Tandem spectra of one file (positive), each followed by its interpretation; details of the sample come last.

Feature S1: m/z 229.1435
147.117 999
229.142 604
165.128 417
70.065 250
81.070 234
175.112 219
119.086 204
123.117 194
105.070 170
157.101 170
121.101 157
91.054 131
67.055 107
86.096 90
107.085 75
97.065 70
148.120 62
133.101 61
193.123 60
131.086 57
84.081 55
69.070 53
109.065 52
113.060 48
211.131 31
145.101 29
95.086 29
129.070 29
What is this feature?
Precursor loses 3 H2O to 175.112, CH2O2 + H2O to 165.128. Low-mass fragments fit 165.128 C11H17O+, 123.117 C9H15+, 121.101 C9H13+, 107.085 C8H11+, 86.096 C5H12N+, 84.081 C5H10N+, 81.070 C6H9+, 70.065 C4H8N+, 69.070 C5H9+, 67.055 C5H7+. No confident formula. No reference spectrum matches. Eluted at 200 s.

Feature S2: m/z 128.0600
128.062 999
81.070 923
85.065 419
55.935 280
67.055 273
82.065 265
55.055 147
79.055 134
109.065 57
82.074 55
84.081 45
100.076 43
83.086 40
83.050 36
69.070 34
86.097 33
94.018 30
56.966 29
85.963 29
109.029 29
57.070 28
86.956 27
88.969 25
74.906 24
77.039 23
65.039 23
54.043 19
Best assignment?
Low-mass fragments fit 82.065 C5H8N+, 79.055 C6H7+, 67.055 C5H7+, 55.055 C4H7+. No confident formula. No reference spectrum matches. Eluted at 201 s.

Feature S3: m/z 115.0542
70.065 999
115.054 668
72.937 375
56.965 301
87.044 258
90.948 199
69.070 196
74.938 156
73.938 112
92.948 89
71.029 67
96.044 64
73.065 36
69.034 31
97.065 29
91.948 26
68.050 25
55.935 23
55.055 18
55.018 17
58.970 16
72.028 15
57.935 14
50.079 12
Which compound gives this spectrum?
No confident formula. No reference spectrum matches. Eluted at 202 s.

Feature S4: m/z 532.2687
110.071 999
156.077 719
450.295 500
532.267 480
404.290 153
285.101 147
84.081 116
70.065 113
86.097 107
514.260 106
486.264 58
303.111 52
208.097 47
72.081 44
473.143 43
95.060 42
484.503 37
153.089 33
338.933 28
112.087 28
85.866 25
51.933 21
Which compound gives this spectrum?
Precursor loses H2O to 514.260. Low-mass fragments fit 110.071 C5H8N3+, 86.097 C5H12N+, 84.081 C5H10N+, 70.065 C4H8N+. Candidate ion formulas, none certain: C24H42N3O8S+ (89% of fragment height). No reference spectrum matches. Eluted at 202 s.

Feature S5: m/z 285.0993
285.100 999 precursor
241.111 635 C12H18ClN2O+
70.066 471 C4H8N+
259.121 471
110.071 425
147.044 422 C9H7O2+
84.081 368 C5H10N+
253.086 279
81.070 144 C6H9+
86.097 125 C5H12N+
267.139 121
93.070 113 C7H9+
225.091 112 C12H16ClNO+•
95.086 105 C7H11+
159.117 101 C12H15+
239.179 93
107.085 91 C8H11+
147.079 87
267.090 85 C13H16ClN2O2+
147.117 82 C11H15+
91.054 79 C7H7+
211.150 79
67.055 79 C5H7+
121.064 77 C8H9O+
131.086 73 C10H11+
69.070 71 C5H9+
161.096 71 C11H13O+
145.101 70 C11H13+
What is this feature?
Best ion formula, uncertain: C13H18ClN2O3+. Confidence 0.54. Eluted at 202 s.
Structure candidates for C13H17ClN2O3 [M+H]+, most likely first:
  2-[2-(4-chloro-2-nitrophenoxy)ethyl]piperidine, O=[N+]([O-])c1cc(Cl)ccc1OCCC1CCCCN1 0.39
  none of these 0.61

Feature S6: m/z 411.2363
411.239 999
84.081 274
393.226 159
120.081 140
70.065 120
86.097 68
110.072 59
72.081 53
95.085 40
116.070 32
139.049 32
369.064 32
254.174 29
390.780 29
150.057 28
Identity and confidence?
Precursor loses H2O to 393.226. Low-mass fragments fit 139.049 C6H7N2O2+, 120.081 C8H10N+, 116.070 C5H10NO2+, 95.085 C7H11+, 86.097 C5H12N+, 84.081 C5H10N+, 72.081 C4H10N+, 70.065 C4H8N+. Candidate ion formulas, none certain: C21H32N4NaO3+ (86% of fragment height). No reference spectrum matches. Eluted at 203 s.

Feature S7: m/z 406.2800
104.071 999
84.081 441
86.060 257
62.060 238
70.066 90
120.081 86
166.122 80 C10H16NO+
278.212 77 C17H28NO2+
276.195 74 C17H26NO2+
86.097 70
95.085 68 C7H11+
217.164 67
295.728 57
130.086 53
110.071 52
166.962 52
251.849 51
81.070 50 C6H9+
97.064 47 C6H9O+
132.029 45
119.086 41 C9H11+
86.030 41
What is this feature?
Best ion formula, uncertain: C20H40NO7+. This ion alone may not settle the call. Confidence 0.50. Eluted at 203 s.

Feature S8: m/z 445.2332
250.144 999 C14H20NO3+
267.170 765 C14H23N2O3+
72.081 593 C4H10N+
137.060 538 C8H9O2+
445.233 225 precursor
179.070 160 C10H11O3+
251.147 60
249.160 55 C14H21N2O2+
268.173 43
86.096 28
89.107 19
84.081 14
320.112 14
138.063 13
70.065 11
114.091 11
427.224 10
118.086 10
Annotation?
Tentatively JBIR-94, COc1cc(CCC(=O)NCCCCNC(=O)CCc2ccc(O)c(OC)c2)ccc1O (C24H32N2O6, [M+H]+). Likely class: Phenols. Confidence 0.70. Eluted at 203 s.
Structure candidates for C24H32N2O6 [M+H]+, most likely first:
  JBIR-94, COc1cc(CCC(=O)NCCCCNC(=O)CCc2ccc(O)c(OC)c2)ccc1O 0.70
  none of these 0.30

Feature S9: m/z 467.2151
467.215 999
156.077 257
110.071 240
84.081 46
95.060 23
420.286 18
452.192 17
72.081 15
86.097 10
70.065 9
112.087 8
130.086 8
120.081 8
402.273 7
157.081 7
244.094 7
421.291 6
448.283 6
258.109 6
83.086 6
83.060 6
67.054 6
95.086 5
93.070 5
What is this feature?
The ion is C24H32N2NaO6+. This ion alone may not settle the call. Eluted at 203 s.

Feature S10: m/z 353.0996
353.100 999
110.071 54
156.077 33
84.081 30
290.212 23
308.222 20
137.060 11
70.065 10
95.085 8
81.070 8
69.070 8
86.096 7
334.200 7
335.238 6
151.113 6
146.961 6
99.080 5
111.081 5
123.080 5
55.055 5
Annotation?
Low-mass fragments fit 110.071 C5H8N3+, 95.085 C7H11+, 86.096 C5H12N+, 84.081 C5H10N+, 81.070 C6H9+, 70.065 C4H8N+, 69.070 C5H9+, 55.055 C4H7+. Candidate ion formulas, none certain: C16H13N6O4+ (67% of fragment height). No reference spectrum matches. Eluted at 204 s.

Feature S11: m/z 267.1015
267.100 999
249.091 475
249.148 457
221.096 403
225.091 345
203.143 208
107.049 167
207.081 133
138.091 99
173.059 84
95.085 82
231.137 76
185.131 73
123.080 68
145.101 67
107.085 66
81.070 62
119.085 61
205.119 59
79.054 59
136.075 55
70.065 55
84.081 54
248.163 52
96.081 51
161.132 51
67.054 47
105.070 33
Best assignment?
Precursor loses H2O to 249.091, C2H2O to 225.091, CH2O2 to 221.096, C2H4O2 to 207.081. Low-mass fragments fit 145.101 C11H13+, 119.085 C9H11+, 107.049 C7H7O+, 105.070 C8H9+, 96.081 C6H10N+, 95.085 C7H11+, 84.081 C5H10N+, 81.070 C6H9+, 79.054 C6H7+, 70.065 C4H8N+, 67.054 C5H7+. No confident formula. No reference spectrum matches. Eluted at 204 s.

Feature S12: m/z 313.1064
295.096 999 C18H15O4+
267.101 573 C17H15O3+
249.091 307 C17H13O2+
313.107 258 precursor
253.086 230 C16H13O3+
221.096 177 C16H13O+
225.091 173 C15H13O2+
277.086 140 C18H13O3+
107.049 104 C7H7O+
296.099 72
207.080 66 C15H11O+
268.104 42
173.060 29
120.081 27
211.075 25
231.080 25
271.096 25
250.094 21
239.106 21
254.090 16
145.065 16
197.096 14
210.066 13
179.085 12
223.075 12
193.101 11
278.088 11
259.075 10
Best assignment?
Ion C18H17O5+, likely [M+H]+ of C18H16O5; structure open. Confidence 0.90. Eluted at 205 s.

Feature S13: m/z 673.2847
361.115 999
641.255 557
205.071 529
163.061 391 C7H7N4O+
329.149 372
204.064 340 C9H11NNaO3+
673.287 324 precursor
501.189 301
393.143 236
319.107 227 C19H15N2O3+
317.128 139
344.174 119
70.066 108 C4H8N+
86.097 99 C5H12N+
316.120 93
227.056 86
343.165 77
329.113 75
72.081 74 C4H10N+
564.174 73
139.181 65
327.292 60
204.837 59
502.193 56
66.096 49
What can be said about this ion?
Ion C34H42N4NaO9+, likely [M+Na]+ of C34H42N4O9; structure open. This scan alone may not settle the call. Confidence 0.72. Eluted at 205 s.

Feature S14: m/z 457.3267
293.211 999 C18H29O3+
311.221 366 C18H31O4+
84.081 336 C5H10N+
130.086 229 C6H12NO2+
275.200 203
139.112 176 C9H15O+
128.071 171 C6H10NO2+
86.097 158 C5H12N+
147.113 150 C6H15N2O2+
165.127 142 C11H17O+
155.107 142 C9H15O2+
173.117 119 C9H17O3+
151.112 114 C10H15O+
211.132 98 C12H19O3+
99.081 89 C6H11O+
294.214 89
343.221 88 C17H31N2O5+
71.086 86 C5H11+
195.138 75 C12H19O2+
95.086 74 C7H11+
109.101 68 C8H13+
457.333 68
177.128 63 C12H17O+
271.202 59 C14H27N2O3+
223.133 57 C13H19O3+
70.066 55 C4H8N+
247.206 54 C17H27O+
95.049 53 C6H7O+
What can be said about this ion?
Best ion formula, uncertain: C24H45N2O6+. This scan alone may not settle the call. Confidence 0.87. Eluted at 205 s.

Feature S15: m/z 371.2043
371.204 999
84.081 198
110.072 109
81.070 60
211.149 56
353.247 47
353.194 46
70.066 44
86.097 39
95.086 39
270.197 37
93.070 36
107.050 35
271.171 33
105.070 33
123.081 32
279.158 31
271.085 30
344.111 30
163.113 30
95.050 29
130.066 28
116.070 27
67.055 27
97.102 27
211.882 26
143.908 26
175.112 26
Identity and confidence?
Precursor loses H2O to 353.194. Low-mass fragments fit 130.066 C9H8N+, 123.081 C8H11O+, 116.070 C5H10NO2+, 107.050 C7H7O+, 105.070 C8H9+, 97.102 C7H13+, 95.086 C7H11+, 95.050 C6H7O+, 93.070 C7H9+, 86.097 C5H12N+, 84.081 C5H10N+, 81.070 C6H9+, 70.066 C4H8N+, 67.055 C5H7+. No confident formula. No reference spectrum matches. Eluted at 206 s.

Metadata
Sample origin: Mus musculus
Acquired on: Q Exactive
Method: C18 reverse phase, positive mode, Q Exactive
Time: post stress
Strain: C57BL/6N
Treatment: MV
Material: stool
Latitude and longitude as deposited: 42.06 N, 87.67 W
Sleep: ad libitum
Extract: methanol-water (1:1)
Project: ONR Primary - Stool
Keywords: sleep, GNPS, ONR, Stool, Metabolomics
